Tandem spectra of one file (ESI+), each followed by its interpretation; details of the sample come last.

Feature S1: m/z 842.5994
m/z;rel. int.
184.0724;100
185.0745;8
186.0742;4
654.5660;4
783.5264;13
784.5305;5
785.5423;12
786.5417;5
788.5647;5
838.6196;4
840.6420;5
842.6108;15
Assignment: Ion formula probably C48H86NNaO7P+. This ion alone may not settle the call. Retention time: 10.3 min.
Fragment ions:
- 783.5264: C45H77NaO7P+
- 785.5423: C45H79NaO7P+
- 786.5417: C44H78NNaO7P+
- 842.6108: C48H86NNaO7P+ precursor

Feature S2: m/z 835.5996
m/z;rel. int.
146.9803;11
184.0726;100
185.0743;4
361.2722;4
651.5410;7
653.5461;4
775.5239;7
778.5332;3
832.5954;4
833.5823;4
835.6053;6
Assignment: Probably PC 40:6, C48H84NO8P, as [M+H]+. What was isolated is the M+1 isotope of that ion. Retention time: 9.5 min.

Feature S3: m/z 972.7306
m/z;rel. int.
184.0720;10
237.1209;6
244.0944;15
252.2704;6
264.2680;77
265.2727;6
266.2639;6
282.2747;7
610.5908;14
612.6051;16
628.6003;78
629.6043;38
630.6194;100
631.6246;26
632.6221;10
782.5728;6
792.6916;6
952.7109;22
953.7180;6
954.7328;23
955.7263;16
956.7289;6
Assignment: Ion formula C54H102NO13+; adduct and structure open. Class: Sphingolipids. A better scan would help confirm this. Retention time: 8.6 min.
Fragment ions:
- 184.0720: C9H12O4+•
- 244.0944: C11H16O6+•
- 264.2680: C18H34N+
- 610.5908: C42H76NO+
- 612.6051: C42H78NO+
- 628.6003: C42H78NO2+
- 792.6916: C45H94NO9+
- 955.7263: C54H101NO12+•

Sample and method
Source: Homo sapiens
MS platform: maXis
Preparation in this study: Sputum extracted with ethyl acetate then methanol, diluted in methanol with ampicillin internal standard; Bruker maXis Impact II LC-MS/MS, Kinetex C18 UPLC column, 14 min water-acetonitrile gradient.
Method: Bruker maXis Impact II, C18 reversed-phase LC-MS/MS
Clinical group: cystic fibrosis
Extract: ethyl acetate and methanol
Material: sputum
Study: Longitudinal CF Sputum Samples
